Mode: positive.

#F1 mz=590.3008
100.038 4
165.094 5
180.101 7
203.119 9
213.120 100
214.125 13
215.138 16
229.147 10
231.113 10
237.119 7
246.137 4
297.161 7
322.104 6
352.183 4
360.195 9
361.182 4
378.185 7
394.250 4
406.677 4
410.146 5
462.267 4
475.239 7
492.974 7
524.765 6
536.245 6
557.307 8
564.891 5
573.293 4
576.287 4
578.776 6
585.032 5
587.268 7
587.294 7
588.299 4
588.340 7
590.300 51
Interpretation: Tentative composition C29H44N5O6S+. A better scan would help confirm this. Retention 3.9 min.
Peaks:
100.038 C4H6NO2+
165.094 C7H17O2S+
180.101 C10H14NO2+
215.138 C10H19N2O3+
229.147 C10H21N4S+
246.137 C9H20N5OS+
410.146 C17H24N5O5S+
576.287 C28H42N5O6S+ (CH2 lost)
590.300 C29H44N5O6S+ precursor

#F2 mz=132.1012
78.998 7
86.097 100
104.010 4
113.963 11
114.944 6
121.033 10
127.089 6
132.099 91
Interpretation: Tentative formulas, best first: C6H14NO2+ 0.45. Losses from the precursor: CH2O2 to 86.097. Low-mass fragments fit 86.097 C5H12N+. Possible markers: 86.097 (leucine or isoleucine immonium). Retention 3.9 min.

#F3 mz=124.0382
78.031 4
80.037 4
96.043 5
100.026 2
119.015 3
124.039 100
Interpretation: Tentatively Picolinic acid, O=C(O)c1ccccn1 (C6H5NO2, [M+H]+). Retention 3.9 min.

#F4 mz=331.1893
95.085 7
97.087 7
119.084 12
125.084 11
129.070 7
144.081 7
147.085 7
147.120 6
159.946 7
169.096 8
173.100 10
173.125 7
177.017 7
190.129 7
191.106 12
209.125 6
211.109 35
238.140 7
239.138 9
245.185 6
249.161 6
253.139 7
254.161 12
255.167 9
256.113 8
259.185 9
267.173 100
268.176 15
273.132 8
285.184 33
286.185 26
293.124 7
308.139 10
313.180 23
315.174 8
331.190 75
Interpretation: Likely formula C20H26O4 ([M+H]+, ion C20H27O4+). Retention 4.1 min.
Peaks:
95.085 C7H11+
119.084 C9H11+
129.070 C10H9+
177.017 C9H5O4+
191.106 C12H15O2+
211.109 C15H15O+
249.161 C19H21+ (CH6O4 lost)
267.173 C19H23O+ (CH2O2 + H2O lost)
285.184 C19H25O2+ (CH2O2 lost)
313.180 C20H25O3+ (H2O lost)
331.190 C20H27O4+ precursor

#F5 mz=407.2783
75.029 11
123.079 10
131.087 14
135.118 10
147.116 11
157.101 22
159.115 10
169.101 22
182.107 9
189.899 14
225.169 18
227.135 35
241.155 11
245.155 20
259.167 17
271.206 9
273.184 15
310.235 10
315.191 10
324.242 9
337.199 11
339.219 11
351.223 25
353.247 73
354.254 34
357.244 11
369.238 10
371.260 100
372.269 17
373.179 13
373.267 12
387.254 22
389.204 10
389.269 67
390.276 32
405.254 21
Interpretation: Tentative composition C24H39O5+. Retention 3.9 min.

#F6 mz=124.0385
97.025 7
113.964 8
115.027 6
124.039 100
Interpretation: The ion is C6H6NO2+. A better scan would help confirm this. Retention 3.9 min.

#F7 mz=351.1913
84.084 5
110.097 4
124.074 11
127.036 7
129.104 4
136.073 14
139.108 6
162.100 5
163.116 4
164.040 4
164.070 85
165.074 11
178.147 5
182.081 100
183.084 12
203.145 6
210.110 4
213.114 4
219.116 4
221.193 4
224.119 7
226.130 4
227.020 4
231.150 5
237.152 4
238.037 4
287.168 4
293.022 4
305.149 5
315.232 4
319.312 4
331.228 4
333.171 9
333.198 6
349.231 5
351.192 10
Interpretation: Likely formula C18H26N2O5 ([M+H]+, ion C18H27N2O5+). A better scan would help confirm this. Retention 3.8 min.
Peaks:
110.097 C7H12N+
124.074 C7H10NO+
164.070 C9H10NO2+
182.081 C9H12NO3+
219.116 C17H15+
231.150 C14H19N2O+
305.149 C16H21N2O4+ (C2H6O lost)
351.192 C18H27N2O5+ precursor

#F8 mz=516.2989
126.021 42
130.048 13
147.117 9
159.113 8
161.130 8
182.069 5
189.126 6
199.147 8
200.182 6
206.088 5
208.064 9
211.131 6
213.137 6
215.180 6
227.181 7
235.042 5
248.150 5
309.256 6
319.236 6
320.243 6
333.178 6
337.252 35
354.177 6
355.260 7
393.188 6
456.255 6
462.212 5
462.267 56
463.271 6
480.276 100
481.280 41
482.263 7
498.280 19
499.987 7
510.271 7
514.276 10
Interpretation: Tentatively taurohyocholic acid, CC(CCC(=O)NCCS(=O)(=O)O)C1CCC2C3C(O)C(O)C4CC(O)CCC4(C)C3CCC12C (C26H45NO7S, [M+H]+). Likely class: Steroids and steroid derivatives. Retention 4.0 min.
Ranked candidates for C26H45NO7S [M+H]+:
taurohyocholic acid, CC(CCC(=O)NCCS(=O)(=O)O)C1CCC2C3C(O)C(O)C4CC(O)CCC4(C)C3CCC12C: 0.53
CC(CCC(=O)NCCS(=O)(=O)O)C1CCC2C3CC(O)C4CC(O)CCC4(C)C3CC(O)C12C: 0.07
CC(CCC(=O)NCCS(=O)(=O)O)C1CCC2C3(O)CCC4CC(O)CCC4(C)C3CC(O)C12C: 0.05
not listed: 0.35
Peaks:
126.021 C2H8NO3S+
130.048 C5H8NO3+
147.117 C11H15+
189.126 C13H17O+
199.147 C15H19+
208.064 C7H14NO4S+
211.131 C12H19O3+
215.180 C13H27S+
227.181 C14H27S+
235.042 C12H11O3S+
248.150 C11H22NO5+
309.256 C23H33+
320.243 C16H34NO5+
355.260 C24H35O2+
462.267 C26H40NO4S+ (3 H2O lost)
480.276 C26H42NO5S+ (2 H2O lost)

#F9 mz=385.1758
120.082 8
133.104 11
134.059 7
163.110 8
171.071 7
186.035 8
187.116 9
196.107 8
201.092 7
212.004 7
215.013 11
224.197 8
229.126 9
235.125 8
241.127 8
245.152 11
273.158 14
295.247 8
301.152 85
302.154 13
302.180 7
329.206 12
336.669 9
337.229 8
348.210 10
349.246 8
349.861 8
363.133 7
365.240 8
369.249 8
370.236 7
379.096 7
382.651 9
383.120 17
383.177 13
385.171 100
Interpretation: Tentative composition C19H26N2NaO5+. This ion alone may not settle the call. Retention 4.0 min.
Peaks:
134.059 C8H8NO+
186.035 C5H9NNaO5+
196.107 C12H15NNa+
385.171 C19H26N2NaO5+ precursor

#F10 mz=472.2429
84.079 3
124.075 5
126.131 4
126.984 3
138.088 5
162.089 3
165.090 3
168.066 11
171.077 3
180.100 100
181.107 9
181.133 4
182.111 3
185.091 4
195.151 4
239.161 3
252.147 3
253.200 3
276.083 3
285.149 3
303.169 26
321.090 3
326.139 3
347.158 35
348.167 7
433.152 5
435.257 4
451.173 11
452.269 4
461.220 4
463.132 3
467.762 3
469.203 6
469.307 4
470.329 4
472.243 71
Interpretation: Tentative formulas, best first: C23H39NO7P+ 0.27. Retention 4.0 min.

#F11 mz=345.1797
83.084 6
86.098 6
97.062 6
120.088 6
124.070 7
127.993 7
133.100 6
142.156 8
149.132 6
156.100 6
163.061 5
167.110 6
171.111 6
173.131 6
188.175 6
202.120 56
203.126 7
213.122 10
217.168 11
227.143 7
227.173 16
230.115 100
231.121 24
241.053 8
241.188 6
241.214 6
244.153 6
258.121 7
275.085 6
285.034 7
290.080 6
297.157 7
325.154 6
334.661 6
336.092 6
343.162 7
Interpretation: Likely formula C19H24N2O4 ([M+H]+, ion C19H25N2O4+). Retention 3.9 min.
Peaks:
83.084 C6H11+
133.100 C10H13+
149.132 C11H17+
171.111 C8H15N2O2+
173.131 C13H17+
202.120 C13H16NO+
213.122 C10H17N2O3+
217.168 C14H21N2+
227.143 C16H19O+
230.115 C14H16NO2+
297.157 C18H21N2O2+ (CH4O2 lost)

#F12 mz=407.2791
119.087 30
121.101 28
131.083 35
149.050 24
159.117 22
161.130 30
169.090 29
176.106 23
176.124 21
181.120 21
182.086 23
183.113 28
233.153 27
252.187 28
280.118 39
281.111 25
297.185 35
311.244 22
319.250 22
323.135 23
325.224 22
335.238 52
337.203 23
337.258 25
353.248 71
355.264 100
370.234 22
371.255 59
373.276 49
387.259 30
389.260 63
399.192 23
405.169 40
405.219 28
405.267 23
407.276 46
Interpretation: Tentative composition C24H39O5+. Some main peaks are unassigned, so the spectrum may be mixed. Retention 4.0 min.

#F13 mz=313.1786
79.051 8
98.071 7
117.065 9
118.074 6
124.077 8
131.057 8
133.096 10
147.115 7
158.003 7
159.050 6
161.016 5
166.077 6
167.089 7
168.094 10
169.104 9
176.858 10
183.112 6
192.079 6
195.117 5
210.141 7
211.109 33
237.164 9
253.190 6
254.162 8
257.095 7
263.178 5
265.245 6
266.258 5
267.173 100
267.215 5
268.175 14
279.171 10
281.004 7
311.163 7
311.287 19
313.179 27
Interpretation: Likely formula C20H24O3 ([M+H]+, ion C20H25O3+). Retention 4.1 min.
Peaks:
147.115 C11H15+
195.117 C15H15+
211.109 C15H15O+
237.164 C18H21+ (C2H4O3 lost)
267.173 C19H23O+ (CH2O2 lost)
313.179 C20H25O3+ precursor

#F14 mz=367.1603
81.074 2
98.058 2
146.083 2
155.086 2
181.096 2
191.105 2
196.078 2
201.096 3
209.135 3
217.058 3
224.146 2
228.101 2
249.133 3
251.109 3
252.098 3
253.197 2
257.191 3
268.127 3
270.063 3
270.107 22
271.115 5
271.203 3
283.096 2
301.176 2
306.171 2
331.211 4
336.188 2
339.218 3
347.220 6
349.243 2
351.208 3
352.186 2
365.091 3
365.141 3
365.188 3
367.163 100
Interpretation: Tentative composition C19H24N2NaO4+. A better scan would help confirm this. Retention 3.9 min.
Peaks:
98.058 C3H9NNaO+
155.086 C12H11+
181.096 C9H13N2O2+
191.105 C12H15O2+
228.101 C14H14NO2+
270.107 C14H17NNaO3+ (C5H7NO lost)
283.096 C17H15O4+ (C2H9N2Na lost)
367.163 C19H24N2NaO4+ precursor

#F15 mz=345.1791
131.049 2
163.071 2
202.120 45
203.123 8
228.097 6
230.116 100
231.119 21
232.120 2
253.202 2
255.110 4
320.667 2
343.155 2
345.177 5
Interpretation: Likely formula C19H24N2O4 ([M+H]+, ion C19H25N2O4+). Retention 3.9 min.
Ranked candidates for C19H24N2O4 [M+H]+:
CC(C)C(NC(=O)C=Cc1ccccc1)C(=O)N1CCCC1C(=O)O: 0.16
O=C(O)C1CCCN1C(=O)C1CCCN1C(=O)CCc1ccccc1 (in silico): 0.07
not listed: 0.77
Peaks:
202.120 C13H16NO+
230.116 C14H16NO2+
345.177 C19H25N2O4+ precursor

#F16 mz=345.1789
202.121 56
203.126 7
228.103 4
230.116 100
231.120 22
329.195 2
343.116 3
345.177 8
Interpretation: Likely formula C19H24N2O4 ([M+H]+, ion C19H25N2O4+). Retention 3.9 min.
Ranked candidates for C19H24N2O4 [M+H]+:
CC(C)C(NC(=O)C=Cc1ccccc1)C(=O)N1CCCC1C(=O)O: 0.16
O=C(O)C1CCCN1C(=O)C1CCCN1C(=O)CCc1ccccc1 (in silico): 0.07
not listed: 0.77
Peaks:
202.121 C13H16NO+
230.116 C14H16NO2+
345.177 C19H25N2O4+ precursor

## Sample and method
Species: Mus musculus
Instrument: maXis
Material: feces
Health: obese only
Strain: C57Bl/6
Treatment: high-fat diet
Method: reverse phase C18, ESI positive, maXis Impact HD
Extract: ethanol-water (9:1)
Time: 6 months
Genotype: wild type
Antibiotics: none
Data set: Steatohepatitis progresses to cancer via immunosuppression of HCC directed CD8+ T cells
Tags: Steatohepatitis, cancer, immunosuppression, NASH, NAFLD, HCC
